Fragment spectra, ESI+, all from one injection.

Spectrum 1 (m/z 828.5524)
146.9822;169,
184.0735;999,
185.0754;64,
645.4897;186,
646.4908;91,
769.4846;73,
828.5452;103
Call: Best ion formula, uncertain: C46H80NNaO8P+. Class: Glycerophospholipids. (p = 0.89). tR 7.7 min.
Annotated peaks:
- 146.9822 C2H5NaO4P+
- 828.5452 precursor

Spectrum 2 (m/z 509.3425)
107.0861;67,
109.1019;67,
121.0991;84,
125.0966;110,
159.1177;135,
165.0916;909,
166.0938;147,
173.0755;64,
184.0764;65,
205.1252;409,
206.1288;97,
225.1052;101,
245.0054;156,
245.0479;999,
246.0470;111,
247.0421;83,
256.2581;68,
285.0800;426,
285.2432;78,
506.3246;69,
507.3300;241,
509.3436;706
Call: By mass alone: 159.1177 C12H15+, 109.1019 C8H13+, 107.0861 C8H11+. tR 7.8 min.

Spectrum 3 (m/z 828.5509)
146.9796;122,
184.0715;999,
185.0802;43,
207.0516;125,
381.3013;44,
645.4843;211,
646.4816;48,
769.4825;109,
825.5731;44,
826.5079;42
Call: Best ion formula, uncertain: C46H80NNaO8P+. (p = 0.85). tR 7.9 min.
Annotated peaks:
- 185.0802 C9H13O4+
- 381.3013 C23H41O4+
- 769.4825 C43H71NaO8P+ loss of C3H9N

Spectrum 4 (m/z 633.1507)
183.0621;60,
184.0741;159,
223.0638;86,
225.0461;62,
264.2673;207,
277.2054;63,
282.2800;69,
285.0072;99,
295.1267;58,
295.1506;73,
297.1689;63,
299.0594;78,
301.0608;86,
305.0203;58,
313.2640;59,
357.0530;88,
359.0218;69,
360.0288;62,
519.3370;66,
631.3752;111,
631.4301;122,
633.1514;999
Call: Reads as siloxane background ion. This scan alone may not settle the call. (p = 0.93). tR 8.1 min.

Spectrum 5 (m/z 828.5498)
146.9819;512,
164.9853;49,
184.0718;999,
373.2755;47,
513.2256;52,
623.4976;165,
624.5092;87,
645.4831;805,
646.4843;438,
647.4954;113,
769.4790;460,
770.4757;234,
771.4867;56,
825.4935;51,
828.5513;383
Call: Best ion formula, uncertain: C46H80NNaO8P+. (p = 0.89). tR 8.2 min.
Annotated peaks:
- 146.9819 C2H5NaO4P+
- 769.4790 C43H71NaO8P+ loss of C3H9N
- 770.4757 C42H70NNaO8P+ loss of C4H10
- 771.4867 C43H73NaO8P+ loss of C3H7N
- 828.5513 precursor

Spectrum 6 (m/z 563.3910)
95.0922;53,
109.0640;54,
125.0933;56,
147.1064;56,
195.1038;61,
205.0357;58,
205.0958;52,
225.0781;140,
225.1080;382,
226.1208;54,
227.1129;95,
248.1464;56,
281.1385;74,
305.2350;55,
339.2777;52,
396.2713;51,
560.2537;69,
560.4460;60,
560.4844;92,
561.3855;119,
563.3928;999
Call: Best ion formula, uncertain: C31H56NaO7+. This scan alone may not settle the call. tR 8.3 min.

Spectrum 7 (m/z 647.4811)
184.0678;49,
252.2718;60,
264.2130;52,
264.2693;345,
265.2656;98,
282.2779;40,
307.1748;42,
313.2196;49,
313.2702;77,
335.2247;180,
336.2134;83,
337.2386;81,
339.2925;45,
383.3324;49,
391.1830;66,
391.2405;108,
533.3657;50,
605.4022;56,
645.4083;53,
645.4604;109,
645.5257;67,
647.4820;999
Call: Best ion formula, uncertain: C37H68NaO7+. This scan alone may not settle the call. tR 8.7 min.

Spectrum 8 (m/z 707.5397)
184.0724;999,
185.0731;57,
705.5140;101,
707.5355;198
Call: Lipid PC 30:0 (C38H76NO8P, [M+H]+); chains and positions are not fixed. The selected precursor is its M+1 isotope peak. (p = 0.93). tR 8.7 min.

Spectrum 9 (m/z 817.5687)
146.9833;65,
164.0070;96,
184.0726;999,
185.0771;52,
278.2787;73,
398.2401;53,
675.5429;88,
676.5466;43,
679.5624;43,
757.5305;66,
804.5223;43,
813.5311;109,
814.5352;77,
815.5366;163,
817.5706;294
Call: Best ion formula, uncertain: C43H82N2O10P+. tR 8.8 min.
Annotated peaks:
- 146.9833 C4H4O4P+
- 184.0726 C5H15NO4P+
- 757.5305 C42H78O9P+ loss of CH4N2O
- 817.5706 precursor

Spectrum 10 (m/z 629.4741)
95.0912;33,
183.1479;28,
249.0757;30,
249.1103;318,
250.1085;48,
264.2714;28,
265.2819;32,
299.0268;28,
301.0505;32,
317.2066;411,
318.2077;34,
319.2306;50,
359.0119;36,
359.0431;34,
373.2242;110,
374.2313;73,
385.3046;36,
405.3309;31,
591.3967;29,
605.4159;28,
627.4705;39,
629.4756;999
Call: Best ion formula, uncertain: C37H66NaO6+. tR 9.0 min.
Annotated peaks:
- 317.2066 C18H30NaO3+
- 385.3046 C24H42NaO2+
- 405.3309 C24H46NaO3+

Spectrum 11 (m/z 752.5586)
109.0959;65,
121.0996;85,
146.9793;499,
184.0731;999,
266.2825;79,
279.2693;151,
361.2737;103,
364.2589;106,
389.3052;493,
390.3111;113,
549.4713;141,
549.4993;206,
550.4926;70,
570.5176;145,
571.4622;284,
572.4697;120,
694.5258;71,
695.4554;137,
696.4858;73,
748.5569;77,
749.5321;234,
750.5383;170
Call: Best ion formula, uncertain: C43H79NO7P+. (p = 0.76). tR 9.1 min.
Annotated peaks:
- 121.0996 C9H13+
- 184.0731 C5H15NO4P+
- 266.2825 C18H36N+
- 279.2693 C19H35O+
- 361.2737 C23H37O3+
- 364.2589 C18H39NO4P+
- 389.3052 C25H41O3+
- 572.4697 C36H62NO4+

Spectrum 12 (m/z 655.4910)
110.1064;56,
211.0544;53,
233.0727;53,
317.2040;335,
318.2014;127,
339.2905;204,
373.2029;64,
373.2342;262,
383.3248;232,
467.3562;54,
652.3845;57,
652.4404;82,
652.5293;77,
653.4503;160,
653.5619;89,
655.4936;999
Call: Best ion formula, uncertain: C39H68NaO6+. Another ion of the same compound would help confirm this. tR 9.1 min.

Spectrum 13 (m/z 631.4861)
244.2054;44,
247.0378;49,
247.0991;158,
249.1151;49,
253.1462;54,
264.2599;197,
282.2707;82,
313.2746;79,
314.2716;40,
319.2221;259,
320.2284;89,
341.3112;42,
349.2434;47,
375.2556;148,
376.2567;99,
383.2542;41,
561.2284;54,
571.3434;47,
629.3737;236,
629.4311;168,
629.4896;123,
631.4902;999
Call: Best ion formula, uncertain: C37H68NaO6+. This scan alone may not settle the call. tR 9.2 min.

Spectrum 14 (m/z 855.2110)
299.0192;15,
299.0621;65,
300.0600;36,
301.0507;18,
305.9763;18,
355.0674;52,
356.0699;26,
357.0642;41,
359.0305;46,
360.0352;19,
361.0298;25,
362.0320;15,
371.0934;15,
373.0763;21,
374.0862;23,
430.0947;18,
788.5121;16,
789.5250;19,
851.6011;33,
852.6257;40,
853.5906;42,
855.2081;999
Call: Best ion formula, uncertain: C42H40NaO18+. This scan alone may not settle the call. (p = 0.74). tR 9.3 min.
Annotated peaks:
- 299.0621 C9H15O11+
- 355.0674 C15H15O10+
- 855.2081 precursor

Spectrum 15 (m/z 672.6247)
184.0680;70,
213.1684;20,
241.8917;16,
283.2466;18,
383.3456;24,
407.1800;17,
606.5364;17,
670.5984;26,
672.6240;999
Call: The ion is C42H83NNaO3+. Another ion of the same compound would help confirm this. tR 9.5 min.

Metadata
Source given for the study: animalia
MS platform: maXis
Preparation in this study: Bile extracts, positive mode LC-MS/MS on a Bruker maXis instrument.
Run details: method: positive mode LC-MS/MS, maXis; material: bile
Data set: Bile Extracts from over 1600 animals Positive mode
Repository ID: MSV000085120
